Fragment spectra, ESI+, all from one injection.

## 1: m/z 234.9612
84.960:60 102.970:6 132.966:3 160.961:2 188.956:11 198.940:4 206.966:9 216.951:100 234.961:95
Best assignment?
Likely inorganic or metal-containing ion. (p = 0.80). It comes off at 34 s.

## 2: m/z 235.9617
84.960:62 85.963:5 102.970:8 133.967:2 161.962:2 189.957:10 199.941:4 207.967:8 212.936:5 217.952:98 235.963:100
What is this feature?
Likely inorganic or metal-containing ion. (p = 0.80). It comes off at 35 s.

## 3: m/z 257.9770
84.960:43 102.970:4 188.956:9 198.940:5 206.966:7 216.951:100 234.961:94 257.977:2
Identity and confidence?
Likely inorganic or metal-containing ion. (p = 0.80). It comes off at 35 s.

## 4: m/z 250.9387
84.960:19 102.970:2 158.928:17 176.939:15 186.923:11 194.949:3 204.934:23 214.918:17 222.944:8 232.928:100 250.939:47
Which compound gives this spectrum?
Likely inorganic or metal-containing ion. (p = 0.80). It comes off at 35 s.

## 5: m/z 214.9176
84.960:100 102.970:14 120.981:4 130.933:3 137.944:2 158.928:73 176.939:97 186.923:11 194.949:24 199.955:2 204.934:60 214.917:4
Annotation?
Likely inorganic or metal-containing ion. (p = 0.80). It comes off at 36 s.

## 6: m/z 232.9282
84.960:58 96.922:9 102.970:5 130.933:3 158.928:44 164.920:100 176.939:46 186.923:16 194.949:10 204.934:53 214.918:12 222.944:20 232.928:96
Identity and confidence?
Likely inorganic or metal-containing ion. (p = 0.80). It comes off at 36 s.

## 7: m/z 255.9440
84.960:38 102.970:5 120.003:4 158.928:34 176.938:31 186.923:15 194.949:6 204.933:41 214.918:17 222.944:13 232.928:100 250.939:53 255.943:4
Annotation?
Likely inorganic or metal-containing ion. (p = 0.80). It comes off at 37 s.

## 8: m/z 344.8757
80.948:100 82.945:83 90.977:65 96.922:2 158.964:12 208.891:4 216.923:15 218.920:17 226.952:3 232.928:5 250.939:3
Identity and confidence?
Likely inorganic or metal-containing ion. (p = 0.80). It comes off at 37 s.

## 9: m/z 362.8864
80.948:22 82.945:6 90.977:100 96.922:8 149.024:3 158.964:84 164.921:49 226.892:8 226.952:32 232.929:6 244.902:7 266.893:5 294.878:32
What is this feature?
Likely inorganic or metal-containing ion. (p = 0.80). It comes off at 37 s.

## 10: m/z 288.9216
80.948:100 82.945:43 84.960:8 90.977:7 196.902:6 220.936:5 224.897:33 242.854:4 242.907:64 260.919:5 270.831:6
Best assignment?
Likely inorganic or metal-containing ion. (p = 0.80). It comes off at 37 s.

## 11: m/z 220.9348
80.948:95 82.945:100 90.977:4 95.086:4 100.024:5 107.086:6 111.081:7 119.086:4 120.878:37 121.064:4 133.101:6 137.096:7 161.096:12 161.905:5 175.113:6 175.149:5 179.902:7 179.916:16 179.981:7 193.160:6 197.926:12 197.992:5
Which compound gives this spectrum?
Likely inorganic or metal-containing ion. (p = 0.80). It comes off at 38 s.

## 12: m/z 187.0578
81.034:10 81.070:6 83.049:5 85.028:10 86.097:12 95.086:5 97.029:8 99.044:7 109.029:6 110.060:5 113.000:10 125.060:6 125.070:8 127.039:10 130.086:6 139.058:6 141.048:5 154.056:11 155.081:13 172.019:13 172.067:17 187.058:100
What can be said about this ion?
Fragments with one fitting formula: 110.060 C6H8NO+. It comes off at 40 s.

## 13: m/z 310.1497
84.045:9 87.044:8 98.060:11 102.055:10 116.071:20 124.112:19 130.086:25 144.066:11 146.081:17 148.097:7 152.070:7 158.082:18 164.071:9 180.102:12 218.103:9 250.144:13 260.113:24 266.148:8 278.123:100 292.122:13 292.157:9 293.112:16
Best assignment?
Ion formula probably C12H24NO8+. (p = 0.66). It comes off at 41 s.
Peak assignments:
- m/z 278.123 C11H20NO7+ (loss of CH4O)
- m/z 260.113 C11H18NO6+ (loss of CH6O2)
- m/z 218.103 C9H16NO5+ (loss of C3H8O3)
- m/z 180.102 C10H14NO2+
- m/z 164.071 C9H10NO2+
- m/z 158.082 C7H12NO3+
- m/z 152.070 C8H10NO2+
- m/z 148.097 C6H14NO3+
- m/z 146.081 C6H12NO3+
- m/z 144.066 C6H10NO3+
- m/z 130.086 C6H12NO2+
- m/z 124.112 C8H14N+
- m/z 116.071 C5H10NO2+
- m/z 102.055 C4H8NO2+
- m/z 98.060 C5H8NO+
- m/z 87.044 C4H7O2+
- m/z 84.045 C4H6NO+

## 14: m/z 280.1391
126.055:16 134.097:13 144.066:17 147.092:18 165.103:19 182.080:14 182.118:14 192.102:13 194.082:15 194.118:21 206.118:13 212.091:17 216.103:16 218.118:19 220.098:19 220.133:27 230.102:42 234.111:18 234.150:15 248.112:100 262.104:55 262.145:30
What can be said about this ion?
Ion formula probably C11H22NO7+. (p = 0.51). It comes off at 41 s.
Peak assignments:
- m/z 248.112 C10H18NO6+ (loss of CH4O)
- m/z 230.102 C10H16NO5+ (loss of CH6O2)
- m/z 212.091 C10H14NO4+ (loss of CH8O3)
- m/z 194.082 C10H12NO3+ (loss of CH10O4)
- m/z 182.118 C10H16NO2+ (loss of CH6O5)
- m/z 144.066 C6H10NO3+
- m/z 134.097 C9H12N+
- m/z 126.055 C6H8NO2+

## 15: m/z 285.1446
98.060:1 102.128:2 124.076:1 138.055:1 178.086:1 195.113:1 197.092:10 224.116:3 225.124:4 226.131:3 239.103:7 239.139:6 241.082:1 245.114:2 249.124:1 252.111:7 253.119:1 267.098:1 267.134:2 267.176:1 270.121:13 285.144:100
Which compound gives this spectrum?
Likely Palythene, CC=CNC1=C(OC)C(=NCC(=O)O)CC(O)(CO)C1 (C13H20N2O5, [M+H]+). Class: Carboxylic acids and derivatives. (p = 0.75). It comes off at 41 s.
Chance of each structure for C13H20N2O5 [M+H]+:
- Palythene, CC=CNC1=C(OC)C(=NCC(=O)O)CC(O)(CO)C1 (0.75)
- something else (0.25)
Peak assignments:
- m/z 285.144 C13H21N2O5+ precursor
- m/z 270.121 C12H18N2O5+•
- m/z 267.134 C13H19N2O4+ (loss of H2O)
- m/z 253.119 C12H17N2O4+ (loss of CH4O)
- m/z 252.111 C12H16N2O4+•
- m/z 249.124 C13H17N2O3+ (loss of 2 H2O)
- m/z 245.114 C10H17N2O5+ (loss of C3H4)
- m/z 241.082 C10H13N2O5+ (loss of C3H8)
- m/z 239.139 C12H19N2O3+ (loss of CH2O2)
- m/z 239.103 C11H15N2O4+ (loss of C2H6O)
- m/z 226.131 C11H18N2O3+•
- m/z 225.124 C11H17N2O3+ (*N=C1CC(O)(CO)CC(NC=CC)=C1OC)
- m/z 224.116 C11H16N2O3+•
- m/z 197.092 C9H13N2O3+ (loss of C4H8O2)
- m/z 195.113 C10H15N2O2+ (loss of C3H6O3)
- m/z 178.086 C10H12NO2+
- m/z 138.055 C7H8NO2+
- m/z 124.076 C7H10NO+
- m/z 102.128 C6H16N+
- m/z 98.060 C5H8NO+

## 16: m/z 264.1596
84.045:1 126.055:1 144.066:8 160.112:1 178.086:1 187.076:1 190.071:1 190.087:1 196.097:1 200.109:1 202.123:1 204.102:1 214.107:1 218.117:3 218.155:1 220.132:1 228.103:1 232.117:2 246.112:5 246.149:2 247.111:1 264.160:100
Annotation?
Ion formula probably C15H22NO3+. (p = 0.76). It comes off at 42 s.
Peak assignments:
- m/z 264.160 C15H22NO3+ precursor
- m/z 246.149 C15H20NO2+ (loss of H2O)
- m/z 218.155 C14H20NO+ (loss of CH2O2)
- m/z 218.117 C13H16NO2+ (loss of C2H6O)
- m/z 204.102 C12H14NO2+ (loss of C3H8O)
- m/z 202.123 C13H16NO+ (loss of C2H6O2)
- m/z 196.097 C10H14NO3+ (loss of C5H8)
- m/z 190.087 C11H12NO2+ (loss of C4H10O)
- m/z 187.076 C12H11O2+ (loss of C3H11NO)
- m/z 178.086 C10H12NO2+ (loss of C5H10O)
- m/z 160.112 C11H14N+
- m/z 144.066 C6H10NO3+
- m/z 126.055 C6H8NO2+
- m/z 84.045 C4H6NO+

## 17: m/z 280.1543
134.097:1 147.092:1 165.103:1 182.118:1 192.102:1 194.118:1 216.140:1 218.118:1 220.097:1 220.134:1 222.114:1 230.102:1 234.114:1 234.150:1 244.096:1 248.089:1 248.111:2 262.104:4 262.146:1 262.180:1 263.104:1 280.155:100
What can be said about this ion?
Ion formula probably C15H22NO4+. It comes off at 43 s.

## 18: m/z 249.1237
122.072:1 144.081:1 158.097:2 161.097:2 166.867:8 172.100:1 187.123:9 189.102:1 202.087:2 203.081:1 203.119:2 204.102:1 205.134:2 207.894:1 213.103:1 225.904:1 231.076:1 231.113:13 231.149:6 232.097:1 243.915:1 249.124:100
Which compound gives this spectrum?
Ion formula probably C13H17N2O3+. (p = 0.55). It comes off at 43 s.
Peak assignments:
- m/z 249.124 C13H17N2O3+ precursor
- m/z 232.097 C13H14NO3+ (loss of NH3)
- m/z 231.113 C13H15N2O2+ (loss of H2O)
- m/z 213.103 C13H13N2O+ (loss of 2 H2O)
- m/z 205.134 C12H17N2O+ (loss of CO2)
- m/z 204.102 C12H14NO2+ (loss of CH3NO)
- m/z 203.119 C12H15N2O+ (loss of CH2O2)
- m/z 203.081 C11H11N2O2+ (loss of C2H6O)
- m/z 202.087 C12H12NO2+ (loss of CH5NO)
- m/z 189.102 C11H13N2O+ (loss of C2H4O2)
- m/z 187.123 C12H15N2+ (loss of CH2O3)
- m/z 161.097 C11H13O+ (loss of C2H4N2O2)
- m/z 158.097 C11H12N+ (loss of C2H5NO3)
- m/z 144.081 C10H10N+

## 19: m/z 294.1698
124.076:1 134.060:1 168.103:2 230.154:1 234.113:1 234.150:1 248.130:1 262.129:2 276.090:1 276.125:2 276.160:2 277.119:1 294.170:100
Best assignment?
Ion formula probably C16H24NO4+. (p = 0.56). It comes off at 44 s.
Peak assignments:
- m/z 294.170 C16H24NO4+ precursor
- m/z 276.160 C16H22NO3+ (loss of H2O)
- m/z 248.130 C14H18NO3+ (loss of C2H6O)
- m/z 234.150 C14H20NO2+ (loss of C2H4O2)
- m/z 234.113 C13H16NO3+ (loss of C3H8O)
- m/z 230.154 C15H20NO+ (loss of CH2O2 + H2O)
- m/z 168.103 C9H14NO2+
- m/z 134.060 C8H8NO+
- m/z 124.076 C7H10NO+

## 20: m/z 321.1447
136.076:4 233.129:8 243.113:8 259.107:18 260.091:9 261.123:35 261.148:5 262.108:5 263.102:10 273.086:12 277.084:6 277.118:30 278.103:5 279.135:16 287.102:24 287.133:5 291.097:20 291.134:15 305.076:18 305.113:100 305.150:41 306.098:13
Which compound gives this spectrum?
Ion formula probably C16H21N2O5+. The call may need more than this one scan. (p = 0.73). It comes off at 44 s.
Peak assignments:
- m/z 305.113 C15H17N2O5+ (loss of CH4)
- m/z 291.134 C15H19N2O4+ (loss of CH2O)
- m/z 291.097 C14H15N2O5+ (loss of C2H6)
- m/z 279.135 C14H19N2O4+ (loss of C2H2O)
- m/z 278.103 C14H16NO5+ (loss of C2H5N)
- m/z 277.118 C14H17N2O4+ (loss of C2H4O)
- m/z 273.086 C14H13N2O4+ (loss of C2H8O)
- m/z 263.102 C13H15N2O4+ (loss of C3H6O)
- m/z 262.108 C14H16NO4+ (loss of C2H5NO)
- m/z 261.123 C14H17N2O3+ (loss of C2H4O2)
- m/z 260.091 C14H14NO4+ (loss of C2H7NO)
- m/z 259.107 C14H15N2O3+ (loss of C2H6O2)
- m/z 243.113 C14H15N2O2+ (loss of C2H6O3)
- m/z 233.129 C13H17N2O2+ (loss of C3H4O3)
- m/z 136.076 C8H10NO+

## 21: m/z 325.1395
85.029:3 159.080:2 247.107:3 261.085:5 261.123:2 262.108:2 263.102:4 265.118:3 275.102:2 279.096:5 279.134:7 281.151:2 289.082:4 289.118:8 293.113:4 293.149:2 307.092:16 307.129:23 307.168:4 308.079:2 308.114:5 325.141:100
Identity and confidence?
Likely formula C15H20N2O6 ([M+H]+, ion C15H21N2O6+). (p = 0.78). It comes off at 46 s.
Peak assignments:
- m/z 325.141 C15H21N2O6+ precursor
- m/z 308.114 C15H18NO6+ (loss of NH3)
- m/z 307.129 C15H19N2O5+ (loss of H2O)
- m/z 293.113 C14H17N2O5+ (loss of CH4O)
- m/z 289.118 C15H17N2O4+ (loss of 2 H2O)
- m/z 279.134 C14H19N2O4+ (loss of CH2O2)
- m/z 265.118 C13H17N2O4+ (loss of C2H4O2)
- m/z 263.102 C13H15N2O4+ (loss of C2H6O2)
- m/z 262.108 C14H16NO4+ (loss of CH5NO2)
- m/z 261.123 C14H17N2O3+ (loss of CH2O2 + H2O)
- m/z 247.107 C13H15N2O3+ (loss of C2H6O3)
- m/z 159.080 C11H11O+
- m/z 85.029 C4H5O2+

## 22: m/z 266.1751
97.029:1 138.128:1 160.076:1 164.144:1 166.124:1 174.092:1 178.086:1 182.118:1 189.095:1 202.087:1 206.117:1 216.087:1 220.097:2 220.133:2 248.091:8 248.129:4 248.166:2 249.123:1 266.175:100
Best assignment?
The ion is C15H24NO3+. A better scan would help confirm this. It comes off at 47 s.

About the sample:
Source given for the study: environmental samples
MS platform: Q-Exactive
Preparation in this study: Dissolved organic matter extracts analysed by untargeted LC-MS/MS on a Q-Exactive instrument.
Method: Q-Exactive LC-MS/MS
Material: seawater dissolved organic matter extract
Study: DOM Scripps Pier - 02162016
